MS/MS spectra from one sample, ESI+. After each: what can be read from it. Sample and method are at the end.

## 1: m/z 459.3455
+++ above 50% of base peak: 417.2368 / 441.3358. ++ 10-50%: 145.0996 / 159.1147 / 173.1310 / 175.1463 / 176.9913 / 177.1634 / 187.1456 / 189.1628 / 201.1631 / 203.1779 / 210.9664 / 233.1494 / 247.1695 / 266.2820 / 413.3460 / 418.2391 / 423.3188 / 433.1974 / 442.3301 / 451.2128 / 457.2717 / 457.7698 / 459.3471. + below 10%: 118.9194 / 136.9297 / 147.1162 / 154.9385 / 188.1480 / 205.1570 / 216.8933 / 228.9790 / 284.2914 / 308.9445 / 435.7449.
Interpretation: Likely formula C29H46O4 ([M+H]+, ion C29H47O4+). RT = 7.7 min.
Peak formulas, by exact mass: 145.0996: C11H13+; 147.1162: C11H15+; 159.1147: C12H15+; 173.1310: C13H17+; 175.1463: C13H19+; 177.1634: C13H21+; 187.1456: C14H19+; 189.1628: C14H21+; 201.1631: C15H21+; 203.1779: C15H23+; 205.1570: C14H21O+; 233.1494: C15H21O2+; 247.1695: C16H23O2+; 423.3188: C29H43O2+ (2 H2O lost); 441.3358: C29H45O3+ (H2O lost); 459.3471: C29H47O4+ precursor

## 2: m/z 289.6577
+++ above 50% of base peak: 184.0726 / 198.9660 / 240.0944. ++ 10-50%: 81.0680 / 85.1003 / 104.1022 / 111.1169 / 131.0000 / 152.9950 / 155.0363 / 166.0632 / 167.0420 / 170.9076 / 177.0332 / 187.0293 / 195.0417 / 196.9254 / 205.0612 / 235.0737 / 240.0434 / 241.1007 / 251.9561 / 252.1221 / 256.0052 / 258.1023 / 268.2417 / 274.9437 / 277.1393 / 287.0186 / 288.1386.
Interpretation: Low-mass fragments fit 85.1003 C6H13+. RT = 7.8 min

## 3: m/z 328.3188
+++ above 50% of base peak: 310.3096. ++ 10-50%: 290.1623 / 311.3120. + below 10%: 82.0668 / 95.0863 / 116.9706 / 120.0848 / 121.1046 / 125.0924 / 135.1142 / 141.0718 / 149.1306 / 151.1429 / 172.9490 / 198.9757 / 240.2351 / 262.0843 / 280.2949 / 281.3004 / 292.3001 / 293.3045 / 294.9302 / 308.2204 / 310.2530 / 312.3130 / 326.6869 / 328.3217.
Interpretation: Likely formula C20H41NO2 ([M+H]+, ion C20H42NO2+). RT = 7.8 min.
Candidates for C20H41NO2 [M+H]+, with the chance of each: N,N-Dimethylsphingosine, CCCCCCCCCCCCCC=CC(O)C(CO)N(C)C (7%); 2-(methylamino)nonadec-4-ene-1,3-diol, CCCCCCCCCCCCCCC=CC(O)C(CO)NC (4%); not listed (89%)
Peak formulas, by exact mass: 149.1306: C11H17+; 280.2949: C19H38N+ (CH4O2 lost); 310.3096: C20H40NO+ (H2O lost); 328.3217: C20H42NO2+ precursor

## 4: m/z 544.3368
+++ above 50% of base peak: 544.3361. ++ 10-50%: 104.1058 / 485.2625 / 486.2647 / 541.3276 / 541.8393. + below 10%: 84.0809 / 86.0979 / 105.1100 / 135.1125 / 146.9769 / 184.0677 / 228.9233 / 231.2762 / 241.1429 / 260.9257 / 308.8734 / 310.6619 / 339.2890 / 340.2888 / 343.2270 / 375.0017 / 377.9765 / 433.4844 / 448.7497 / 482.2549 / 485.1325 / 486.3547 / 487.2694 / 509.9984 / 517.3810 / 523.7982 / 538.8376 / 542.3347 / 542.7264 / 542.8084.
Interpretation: Tentatively the lipid LPC 18:1 (C26H52NO7P, [M+Na]+). RT = 7.8 min.
Peak formulas, by exact mass: 84.0809: C5H10N+; 104.1058: C5H14NO+; 241.1429: C13H21O4+; 339.2890: C21H39O3+; 485.2625: C23H43NaO7P+ (C3H9N lost); 544.3361: C26H52NNaO7P+ precursor

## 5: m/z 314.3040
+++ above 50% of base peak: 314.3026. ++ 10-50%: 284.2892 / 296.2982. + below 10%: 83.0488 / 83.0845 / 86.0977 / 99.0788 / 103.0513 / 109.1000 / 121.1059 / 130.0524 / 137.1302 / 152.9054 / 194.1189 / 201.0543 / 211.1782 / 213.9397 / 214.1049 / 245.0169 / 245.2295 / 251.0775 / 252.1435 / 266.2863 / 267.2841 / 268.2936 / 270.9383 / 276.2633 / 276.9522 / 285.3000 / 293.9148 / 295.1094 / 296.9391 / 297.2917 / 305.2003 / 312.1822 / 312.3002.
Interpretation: Tentative composition C19H40NO2+. RT = 7.8 min

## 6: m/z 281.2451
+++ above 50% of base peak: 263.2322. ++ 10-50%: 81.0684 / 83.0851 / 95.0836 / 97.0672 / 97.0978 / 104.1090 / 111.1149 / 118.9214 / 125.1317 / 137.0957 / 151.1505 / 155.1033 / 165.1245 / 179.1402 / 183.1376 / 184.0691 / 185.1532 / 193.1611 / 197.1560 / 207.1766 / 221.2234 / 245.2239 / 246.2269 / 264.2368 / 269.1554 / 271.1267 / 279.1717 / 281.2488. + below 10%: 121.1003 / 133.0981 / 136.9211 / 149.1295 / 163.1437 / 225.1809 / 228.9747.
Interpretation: Composition C18H33O2+; not identified further. This scan alone may not settle the call. RT = 7.8 min.
Peak formulas, by exact mass: 81.0684: C6H9+; 83.0851: C6H11+; 95.0836: C7H11+; 111.1149: C8H15+; 121.1003: C9H13+; 125.1317: C9H17+; 137.0957: C9H13O+; 149.1295: C11H17+; 165.1245: C11H17O+; 179.1402: C12H19O+; 183.1376: C11H19O2+ (C7H14 lost); 185.1532: C11H21O2+ (C7H12 lost); 221.2234: C16H29+ (C2H4O2 lost); 225.1809: C14H25O2+ (C4H8 lost); 245.2239: C18H29+ (2 H2O lost); 263.2322: C18H31O+ (H2O lost)

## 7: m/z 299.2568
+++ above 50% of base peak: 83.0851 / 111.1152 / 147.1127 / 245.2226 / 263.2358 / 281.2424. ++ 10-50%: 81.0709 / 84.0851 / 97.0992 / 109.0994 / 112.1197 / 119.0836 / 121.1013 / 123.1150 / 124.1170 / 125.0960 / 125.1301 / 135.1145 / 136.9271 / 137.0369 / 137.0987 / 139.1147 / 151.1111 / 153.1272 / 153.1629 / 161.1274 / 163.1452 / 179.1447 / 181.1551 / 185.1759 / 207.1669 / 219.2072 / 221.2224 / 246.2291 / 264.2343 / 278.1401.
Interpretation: Composition C18H35O3+; not identified further. RT = 7.8 min.
Peak formulas, by exact mass: 81.0709: C6H9+; 83.0851: C6H11+; 97.0992: C7H13+; 109.0994: C8H13+; 111.1152: C8H15+; 119.0836: C9H11+; 121.1013: C9H13+; 123.1150: C9H15+; 125.0960: C8H13O+; 125.1301: C9H17+; 135.1145: C10H15+; 151.1111: C10H15O+; 153.1272: C10H17O+; 153.1629: C11H21+; 163.1452: C12H19+; 181.1551: C12H21O+; 219.2072: C16H27+ (C2H8O3 lost); 221.2224: C16H29+ (C2H6O3 lost); 245.2226: C18H29+ (3 H2O lost); 263.2358: C18H31O+ (2 H2O lost); 281.2424: C18H33O2+ (H2O lost)

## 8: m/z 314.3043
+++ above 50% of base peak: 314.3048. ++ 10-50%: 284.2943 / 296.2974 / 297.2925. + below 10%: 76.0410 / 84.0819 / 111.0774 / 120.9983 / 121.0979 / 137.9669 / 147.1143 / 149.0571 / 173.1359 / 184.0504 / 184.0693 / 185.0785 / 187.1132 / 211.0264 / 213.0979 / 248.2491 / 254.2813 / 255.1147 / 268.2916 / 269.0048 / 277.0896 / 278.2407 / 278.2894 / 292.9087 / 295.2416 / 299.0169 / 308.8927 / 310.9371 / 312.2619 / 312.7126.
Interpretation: Tentative composition C19H40NO2+. RT = 7.8 min

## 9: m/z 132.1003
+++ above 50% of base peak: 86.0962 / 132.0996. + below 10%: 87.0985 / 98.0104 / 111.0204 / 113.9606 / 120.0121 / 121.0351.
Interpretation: Tentatively Leucine, CC(C)CC(N)C(=O)O or a related isomer (C6H13NO2, [M+H]+). This scan alone may not settle the call. RT = 7.9 min.
Candidates for C6H13NO2 [M+H]+, with the chance of each: Leucine, CC(C)CC(N)C(=O)O (52%); Isoleucine, CCC(C)C(N)C(=O)O (6%); not listed (42%)
Peak formulas, by exact mass: 86.0962: C5H12N+ (CH2O2 lost); 132.0996: C6H14NO2+ precursor

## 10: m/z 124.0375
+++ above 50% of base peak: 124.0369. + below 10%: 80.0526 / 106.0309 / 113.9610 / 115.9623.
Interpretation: Composition C6H6NO2+; not identified further. This scan alone may not settle the call. RT = 7.9 min

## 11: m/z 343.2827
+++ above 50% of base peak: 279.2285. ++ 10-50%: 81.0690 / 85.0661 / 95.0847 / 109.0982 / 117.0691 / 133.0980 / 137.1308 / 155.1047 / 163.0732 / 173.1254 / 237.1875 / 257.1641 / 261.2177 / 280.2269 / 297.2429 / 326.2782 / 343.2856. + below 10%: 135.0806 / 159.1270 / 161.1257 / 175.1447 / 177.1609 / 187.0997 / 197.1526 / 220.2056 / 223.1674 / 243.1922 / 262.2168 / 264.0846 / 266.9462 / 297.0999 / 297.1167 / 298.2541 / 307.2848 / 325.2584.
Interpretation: Tentative composition C20H39O4+. RT = 7.9 min.
Peak formulas, by exact mass: 81.0690: C6H9+; 95.0847: C7H11+; 117.0691: C9H9+; 135.0806: C9H11O+; 137.1308: C10H17+; 155.1047: C9H15O2+; 175.1447: C13H19+; 177.1609: C13H21+; 197.1526: C12H21O2+; 243.1922: C14H27O3+; 261.2177: C18H29O+ (C2H10O3 lost); 279.2285: C18H31O2+ (C2H8O2 lost); 297.2429: C18H33O3+ (C2H6O lost); 343.2856: C20H39O4+ precursor

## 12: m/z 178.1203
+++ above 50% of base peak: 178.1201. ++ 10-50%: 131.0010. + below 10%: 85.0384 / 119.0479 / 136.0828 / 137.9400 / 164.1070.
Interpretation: Tentative composition C11H16NO+. This scan alone may not settle the call. RT = 7.9 min

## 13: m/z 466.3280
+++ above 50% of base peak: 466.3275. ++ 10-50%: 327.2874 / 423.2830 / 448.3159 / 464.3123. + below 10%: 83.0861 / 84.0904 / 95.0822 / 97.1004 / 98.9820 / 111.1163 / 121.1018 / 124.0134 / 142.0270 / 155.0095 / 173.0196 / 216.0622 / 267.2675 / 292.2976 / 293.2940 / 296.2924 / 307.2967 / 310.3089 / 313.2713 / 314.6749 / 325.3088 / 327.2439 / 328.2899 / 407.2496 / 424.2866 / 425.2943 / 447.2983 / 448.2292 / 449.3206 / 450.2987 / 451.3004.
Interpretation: Probably LPE O-18:1, C23H48NO6P, as [M+H]+. RT = 7.9 min.
Peak formulas, by exact mass: 83.0861: C6H11+; 97.1004: C7H13+; 98.9820: H4O4P+; 124.0134: C2H7NO3P+; 155.0095: C3H8O5P+; 173.0196: C3H10O6P+; 292.2976: C20H38N+; 296.2924: C19H38NO+; 307.2967: C21H39O+; 310.3089: C20H40NO+; 313.2713: C19H37O3+; 327.2874: C20H39O3+; 407.2496: C20H40O6P+ (C3H9N lost); 423.2830: C21H44O6P+ (C2H5N lost); 425.2943: C21H46O6P+ (C2H3N lost); 448.3159: C23H47NO5P+ (H2O lost); 450.2987: C22H45NO6P+ (CH4 lost); 466.3275: C23H49NO6P+ precursor

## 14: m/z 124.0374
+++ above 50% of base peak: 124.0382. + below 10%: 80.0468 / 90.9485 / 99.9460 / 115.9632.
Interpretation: Composition C6H6NO2+; not identified further. This scan alone may not settle the call. RT = 7.9 min

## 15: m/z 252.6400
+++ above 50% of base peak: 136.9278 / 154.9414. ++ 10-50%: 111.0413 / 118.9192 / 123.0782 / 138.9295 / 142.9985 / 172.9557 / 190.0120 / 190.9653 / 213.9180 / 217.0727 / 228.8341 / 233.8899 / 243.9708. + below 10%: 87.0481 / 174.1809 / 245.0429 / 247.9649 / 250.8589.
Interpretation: Reads as inorganic or metal-containing ion. This scan alone may not settle the call. RT = 7.9 min

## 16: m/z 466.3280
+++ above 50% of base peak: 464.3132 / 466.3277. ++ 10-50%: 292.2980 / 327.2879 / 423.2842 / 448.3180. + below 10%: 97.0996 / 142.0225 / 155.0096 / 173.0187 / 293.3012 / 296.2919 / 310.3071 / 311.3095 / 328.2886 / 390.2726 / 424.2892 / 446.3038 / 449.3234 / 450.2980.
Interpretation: Composition C23H49NO6P+; not identified further. RT = 7.9 min.
Peak formulas, by exact mass: 155.0096: C3H8O5P+; 173.0187: C3H10O6P+; 292.2980: C20H38N+; 296.2919: C19H38NO+; 310.3071: C20H40NO+; 327.2879: C20H39O3+; 423.2842: C21H44O6P+ (C2H5N lost); 448.3180: C23H47NO5P+ (H2O lost); 450.2980: C22H45NO6P+ (CH4 lost); 466.3277: C23H49NO6P+ precursor

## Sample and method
Species: Mus musculus
Mass spectrometer: maXis
Material: feces
Genotype: wild type
Treatment: normal chow diet
Method: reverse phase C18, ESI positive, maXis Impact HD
Antibiotics: none
Extract: ethanol-water (9:1)
Strain: C57Bl/6
Time: 6 months
Data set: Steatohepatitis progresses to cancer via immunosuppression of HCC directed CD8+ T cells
